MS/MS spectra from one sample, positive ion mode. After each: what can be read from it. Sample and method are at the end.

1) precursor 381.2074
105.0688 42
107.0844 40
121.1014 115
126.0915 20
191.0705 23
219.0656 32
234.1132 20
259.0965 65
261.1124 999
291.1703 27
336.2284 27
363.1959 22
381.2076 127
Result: Ranked ion formulas (unconfirmed): C24H29O4+, score 0.81. Under C24H29O4+: main product ions: 261.1124 C15H17O4+, 259.0965 C15H15O4+, 121.1014 C9H13+. RT 765 s.

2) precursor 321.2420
79.0545 264 C6H7+
81.0701 409 C6H9+
83.0857 284 C6H11+
93.0701 364 C7H9+
95.0492 260 C6H7O+
95.0856 394 C7H11+
105.0700 311 C8H9+
107.0858 361 C8H11+
109.1015 310 C8H13+
121.1015 286 C9H13+
149.0963 350 C10H13O+ (loss of C10H20O2)
163.1120 283 C11H15O+ (loss of C9H18O2)
275.2006 999 C18H27O2+ (loss of C2H6O)
321.2415 396 precursor
Result: Tentatively the lipid FA 18:4;O ethyl ester (C20H32O3, [M+H]+). (p = 0.69). RT 801 s.

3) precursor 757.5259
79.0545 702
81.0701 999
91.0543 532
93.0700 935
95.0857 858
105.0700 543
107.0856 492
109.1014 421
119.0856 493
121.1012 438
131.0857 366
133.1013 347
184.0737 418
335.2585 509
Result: By mass alone: 133.1013 C10H13+, 131.0857 C10H11+, 121.1012 C9H13+, 119.0856 C9H11+, 109.1014 C8H13+, 107.0856 C8H11+, 105.0700 C8H9+, 95.0857 C7H11+, 93.0700 C7H9+, 91.0543 C7H7+, 81.0701 C6H9+, 79.0545 C6H7+. RT 773 s.

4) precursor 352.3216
79.0545 184 C6H7+
81.0702 730 C6H9+
83.0859 240 C6H11+
93.0700 207 C7H9+
95.0857 749 C7H11+
97.1015 139 C7H13+
107.0857 171 C8H11+
109.1015 401 C8H13+
121.1013 283 C9H13+
123.1170 179 C9H15+
135.1173 218 C10H15+
216.1025 999
317.2853 165 C22H37O+ (loss of H2O + NH3)
335.2945 687 C22H39O2+ (loss of NH3)
Result: Ion formula C22H42NO2+; adduct and structure open. (p = 1.00). RT 838 s.

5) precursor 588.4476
71.0859 250 C5H11+
85.1014 182 C6H13+
89.0599 999
93.0701 140 C7H9+
121.0650 451 C8H9O+
133.0862 653
165.0913 252 C10H13O2+
177.1127 202
209.1175 145 C12H17O3+
289.2525 163 C20H33O+
333.2789 303
393.2065 204
403.2335 278 C20H35O8+ (loss of C12H27N)
571.4218 179 C32H59O8+ (loss of NH3)
Result: Tentatively CCCCCCCCCCCCc1ccc(OCCOCCOCCOCCOCCOCCOCCO)cc1 or a related isomer (C32H58O8, [M+NH4]+). (p = 0.51). RT 837 s.
Chance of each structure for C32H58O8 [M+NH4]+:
CCCCCCCCCCCCc1ccc(OCCOCCOCCOCCOCCOCCOCCO)cc1: 9%
CCCCCCCCCCC(C)c1ccc(OCCOCCOCCOCCOCCOCCOCCO)cc1 (in silico): 3%
other: 88%

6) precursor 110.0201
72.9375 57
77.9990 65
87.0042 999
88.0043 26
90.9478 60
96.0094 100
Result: Probably not a sample metabolite as such: magnesium adduct ion, MgC2H4N3O+. (p = 0.92). RT 764 s.

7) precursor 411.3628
71.0860 50 C5H11+
79.0545 38
81.0701 152 C6H9+
83.0493 42 C5H7O+
83.0858 999 C6H11+
93.0702 37
95.0857 75 C7H11+
97.0650 542 C6H9O+
97.1014 114 C7H13+
107.0857 44 C8H11+
109.0650 429 C7H9O+
109.1014 45 C8H13+
123.0805 37
411.3626 696 precursor
Result: Tentatively Stigmasta-4,22-dien-3-one, CCC(C=CC(C)C1CCC2C3CCC4=CC(=O)CCC4(C)C3CCC12C)C(C)C (C29H46O, [M+H]+). (p = 0.55). RT 799 s.
Chance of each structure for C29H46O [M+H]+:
Stigmasta-4,22-dien-3-one, CCC(C=CC(C)C1CCC2C3CCC4=CC(=O)CCC4(C)C3CCC12C)C(C)C: 55%
other: 45%

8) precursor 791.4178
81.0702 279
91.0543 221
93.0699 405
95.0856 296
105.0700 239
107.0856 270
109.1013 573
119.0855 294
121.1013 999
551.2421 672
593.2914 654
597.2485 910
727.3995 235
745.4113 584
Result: Neutral losses: CH2O2 to 745.4113. By mass alone: 121.1013 C9H13+, 119.0855 C9H11+, 109.1013 C8H13+, 107.0856 C8H11+, 105.0700 C8H9+, 95.0856 C7H11+, 93.0699 C7H9+, 91.0543 C7H7+, 81.0702 C6H9+. RT 802 s.

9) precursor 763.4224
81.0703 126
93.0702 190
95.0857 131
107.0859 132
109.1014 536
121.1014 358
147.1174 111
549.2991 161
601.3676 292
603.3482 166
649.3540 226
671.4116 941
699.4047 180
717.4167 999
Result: Neutral losses: CH2O2 to 717.4167, CH2O2 + H2O to 699.4047, C6H10O5 to 601.3676. By mass alone: 147.1174 C11H15+, 121.1014 C9H13+, 109.1014 C8H13+, 107.0859 C8H11+, 95.0857 C7H11+, 93.0702 C7H9+, 81.0703 C6H9+. RT 833 s.

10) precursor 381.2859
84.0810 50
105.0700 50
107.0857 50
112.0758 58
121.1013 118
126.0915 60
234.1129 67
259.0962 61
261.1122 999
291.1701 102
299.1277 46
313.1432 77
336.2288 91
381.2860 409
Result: By mass alone: 126.0915 C7H12NO+, 121.1013 C9H13+, 112.0758 C6H10NO+, 107.0857 C8H11+, 105.0700 C8H9+, 84.0810 C5H10N+. RT 791 s.

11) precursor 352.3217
79.0546 197 C6H7+
81.0702 804 C6H9+
83.0858 202 C6H11+
93.0701 298 C7H9+
95.0857 928 C7H11+
97.1013 190 C7H13+
107.0858 210 C8H11+
109.1013 585 C8H13+
121.1014 355 C9H13+
123.1169 225 C9H15+
135.1170 313 C10H15+
149.1326 155 C11H17+
317.2844 340 C22H37O+ (loss of H2O + NH3)
335.2946 999 C22H39O2+ (loss of NH3)
Result: Tentatively the lipid FA 22:3 (C22H38O2, [M+NH4]+). (p = 0.54). RT 818 s.

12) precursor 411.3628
71.0859 63 C5H11+
81.0701 200 C6H9+
83.0858 701 C6H11+
93.0700 59 C7H9+
95.0856 117 C7H11+
97.0649 353 C6H9O+
97.1013 81 C7H13+
107.0856 76 C8H11+
109.0650 287 C7H9O+
109.1013 67 C8H13+
135.1170 58 C10H15+
161.0964 71 C11H13O+
275.2733 58 C20H35+ (loss of C9H12O)
411.3628 999 precursor
Result: Likely formula C29H46O ([M+H]+, ion C29H47O+). A better scan would help confirm this. (p = 0.75). RT 808 s.
Chance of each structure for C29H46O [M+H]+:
CCC(CCC(C)C1CCC2C3CC=C4CC(=O)C=CC4(C)C3CCC12C)C(C)C: 30%
Stigmasta-3,5-dien-7-one, CCC(CCC(C)C1CCC2C3C(=O)C=C4C=CCCC4(C)C3CCC12C)C(C)C: 7%
5DFB5B8A-B23B-476A-A16D-E3081D5A7195, CCC(CCC(C)C1CCC2C3CCC4=CC=CC(=O)C4(C)C3CCC12C)C(C)C: 4%
CCC(CCC(C)C1CCC2C3CC(=O)C4=CC=CCC4(C)C3CCC12C)C(C)C: 4%
other: 55%

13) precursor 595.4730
79.0545 170 C6H7+
81.0701 292 C6H9+
93.0700 252 C7H9+
95.0857 292 C7H11+
105.0700 134 C8H9+
107.0856 201 C8H11+
109.1013 154 C8H13+
119.0858 142 C9H11+
121.1013 198 C9H13+
133.1013 164 C10H13+
135.1170 147 C10H15+
147.1169 129 C11H15+
159.1172 139 C12H15+
595.4745 999 precursor
Result: Best ion formula, uncertain: C39H63O4+. RT 792 s.

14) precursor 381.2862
84.0810 141 C5H10N+
86.0966 96 C5H12N+
112.0758 127 C6H10NO+
121.1013 50 C9H13+
126.0916 154 C7H12NO+
178.0866 47 C10H12NO2+
180.1022 76 C10H14NO2+
234.1129 149
236.1288 46 C13H18NO3+ (loss of C7H19N3)
261.1124 168
279.1705 62 C15H23N2O3+ (loss of C5H14N2)
291.1703 226
336.2284 195 C18H30N3O3+ (loss of C2H7N)
381.2865 999 precursor
Result: Best ion formula, uncertain: C20H37N4O3+. A better scan would help confirm this. (p = 0.70). RT 818 s.
Chance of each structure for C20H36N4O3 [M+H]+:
CCCCN1C(=O)C(CC(=O)NCCCN(C)C)CC(C(=O)N(C)C)=C1C: 25%
other: 75%

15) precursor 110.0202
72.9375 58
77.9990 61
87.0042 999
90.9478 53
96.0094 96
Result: Probably not a sample metabolite as such: magnesium adduct ion, MgC2H4N3O+. (p = 0.92). RT 824 s.

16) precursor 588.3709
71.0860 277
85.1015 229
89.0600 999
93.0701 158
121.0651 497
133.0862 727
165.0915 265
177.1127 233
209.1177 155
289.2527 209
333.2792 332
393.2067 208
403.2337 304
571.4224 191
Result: By mass alone: 133.0862 C6H13O3+, 121.0651 C8H9O+, 93.0701 C7H9+, 89.0600 C4H9O2+, 85.1015 C6H13+, 71.0860 C5H11+. RT 832 s.

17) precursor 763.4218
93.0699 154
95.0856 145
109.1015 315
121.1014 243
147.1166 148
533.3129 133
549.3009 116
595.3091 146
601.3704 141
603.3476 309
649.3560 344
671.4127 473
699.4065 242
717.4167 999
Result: Neutral losses: CH2O2 to 717.4167, CH2O2 + H2O to 699.4065, C6H10O5 to 601.3704. By mass alone: 147.1166 C11H15+, 121.1014 C9H13+, 109.1015 C8H13+, 95.0856 C7H11+, 93.0699 C7H9+. RT 842 s.

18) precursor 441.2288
81.0702 201 C6H9+
95.0857 400 C7H11+
107.0857 301 C8H11+
109.1013 267 C8H13+
119.0857 328 C9H11+
121.1015 195 C9H13+
135.1170 190 C10H15+
231.0656 312 C13H11O4+
273.1124 229 C16H17O4+ (loss of C10H16O2)
339.1966 205 C22H27O3+ (loss of C4H6O3)
380.4262 174
381.2067 296 C24H29O4+ (loss of C2H4O2)
409.2012 195 C25H29O5+ (loss of CH4O)
441.2277 999 precursor
Result: Best ion formula, uncertain: C26H33O6+. The call may need more than this one scan. (p = 0.62). RT 763 s.

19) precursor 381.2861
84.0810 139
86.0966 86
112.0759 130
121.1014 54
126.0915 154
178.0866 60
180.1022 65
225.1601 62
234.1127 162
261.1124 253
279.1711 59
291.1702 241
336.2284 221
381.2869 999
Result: Neutral losses: C2H7N to 336.2284. By mass alone: 126.0915 C7H12NO+, 121.1014 C9H13+, 112.0759 C6H10NO+, 86.0966 C5H12N+, 84.0810 C5H10N+. RT 808 s.

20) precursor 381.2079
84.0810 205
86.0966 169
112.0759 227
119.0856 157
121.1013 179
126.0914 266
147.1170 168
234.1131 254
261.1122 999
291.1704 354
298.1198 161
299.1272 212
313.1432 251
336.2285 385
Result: By mass alone: 147.1170 C11H15+, 126.0914 C7H12NO+, 121.1013 C9H13+, 119.0856 C9H11+, 112.0759 C6H10NO+, 86.0966 C5H12N+, 84.0810 C5H10N+. RT 790 s.

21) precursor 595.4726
79.0545 238 C6H7+
81.0701 339 C6H9+
93.0700 296 C7H9+
95.0856 337 C7H11+
105.0700 200 C8H9+
107.0856 214 C8H11+
109.1013 166 C8H13+
119.0857 197 C9H11+
121.1013 208 C9H13+
131.0858 178 C10H11+
133.1014 180 C10H13+
145.1015 147 C11H13+
159.1170 152 C12H15+
595.4736 999 precursor
Result: Best ion formula, uncertain: C39H63O4+. RT 774 s.

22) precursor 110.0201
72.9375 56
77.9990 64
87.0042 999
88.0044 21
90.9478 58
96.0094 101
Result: Probably not a sample metabolite as such: magnesium adduct ion, MgC2H4N3O+. (p = 0.92). RT 796 s.

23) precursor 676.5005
71.0859 239 C5H11+
85.1014 182 C6H13+
87.0442 198 C4H7O2+
89.0599 999
121.0650 251 C8H9O+
131.0706 74 C6H11O3+
133.0861 686
147.0804 111 C10H11O+
165.0914 133 C10H13O2+
177.1127 228
289.2524 171 C20H33O+
333.2791 281 C22H37O2+
447.3477 106
659.4731 98 C36H67O10+ (loss of NH3)
Result: Tentatively CCCCCCCCCCCCc1ccc(OCCOCCOCCOCCOCCOCCOCCOCCOCCO)cc1 or a related isomer (C36H66O10, [M+NH4]+). (p = 0.52). RT 826 s.
Chance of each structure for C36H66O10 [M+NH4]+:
CCCCCCCCCCCCc1ccc(OCCOCCOCCOCCOCCOCCOCCOCCOCCO)cc1: 31%
other: 69%

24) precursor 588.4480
71.0859 248 C5H11+
85.1014 208 C6H13+
89.0599 999
93.0700 118 C7H9+
121.0650 451 C8H9O+
133.0861 630
165.0914 258 C10H13O2+
177.1126 231
209.1175 143 C12H17O3+
289.2528 220 C20H33O+
333.2791 295
403.2336 306 C20H35O8+ (loss of C12H27N)
447.3481 115
571.4214 179 C32H59O8+ (loss of NH3)
Result: Tentatively CCCCCCCCCCCCc1ccc(OCCOCCOCCOCCOCCOCCOCCO)cc1 or a related isomer (C32H58O8, [M+NH4]+). (p = 0.52). RT 828 s.
Chance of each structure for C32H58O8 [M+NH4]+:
CCCCCCCCCCCCc1ccc(OCCOCCOCCOCCOCCOCCOCCO)cc1: 9%
CCCCCCCCCCC(C)c1ccc(OCCOCCOCCOCCOCCOCCOCCO)cc1 (in silico): 3%
other: 88%

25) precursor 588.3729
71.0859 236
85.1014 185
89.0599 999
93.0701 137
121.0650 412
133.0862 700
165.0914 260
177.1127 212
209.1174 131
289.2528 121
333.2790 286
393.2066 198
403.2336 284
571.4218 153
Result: Ranked ion formulas (unconfirmed): C30H54NO10+, score 0.24. By mass alone: 133.0862 C6H13O3+, 121.0650 C8H9O+, 93.0701 C7H9+, 89.0599 C4H9O2+, 85.1014 C6H13+, 71.0859 C5H11+. RT 837 s.

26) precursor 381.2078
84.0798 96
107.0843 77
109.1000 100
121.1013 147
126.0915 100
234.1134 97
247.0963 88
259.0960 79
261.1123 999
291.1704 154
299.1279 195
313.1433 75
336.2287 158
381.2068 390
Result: By mass alone: 126.0915 C7H12NO+, 121.1013 C9H13+. RT 780 s.

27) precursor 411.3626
71.0859 56 C5H11+
81.0701 144 C6H9+
83.0494 36
83.0858 999 C6H11+
93.0700 43 C7H9+
95.0857 65 C7H11+
97.0650 516 C6H9O+
97.1013 102 C7H13+
107.0857 33
109.0650 424 C7H9O+
109.1014 41 C8H13+
121.1015 36
123.0805 33
411.3629 553 precursor
Result: Tentatively Stigmasta-4,22-dien-3-one, CCC(C=CC(C)C1CCC2C3CCC4=CC(=O)CCC4(C)C3CCC12C)C(C)C (C29H46O, [M+H]+). (p = 0.55). RT 791 s.
Chance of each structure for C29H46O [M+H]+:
Stigmasta-4,22-dien-3-one, CCC(C=CC(C)C1CCC2C3CCC4=CC(=O)CCC4(C)C3CCC12C)C(C)C: 55%
other: 45%

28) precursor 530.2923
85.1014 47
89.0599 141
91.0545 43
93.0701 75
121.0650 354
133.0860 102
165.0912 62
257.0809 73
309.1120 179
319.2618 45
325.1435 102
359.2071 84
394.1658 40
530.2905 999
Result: By mass alone: 133.0860 C6H13O3+, 121.0650 C8H9O+, 93.0701 C7H9+, 91.0545 C7H7+, 89.0599 C4H9O2+, 85.1014 C6H13+. RT 823 s.

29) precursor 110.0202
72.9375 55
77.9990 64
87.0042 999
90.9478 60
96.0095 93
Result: Probably not a sample metabolite as such: magnesium adduct ion, MgC2H4N3O+. (p = 0.92). RT 815 s.

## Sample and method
Acquired on: Q Exactive
Run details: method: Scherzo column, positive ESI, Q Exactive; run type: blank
Title: Tomato Endophyte Positive Mode
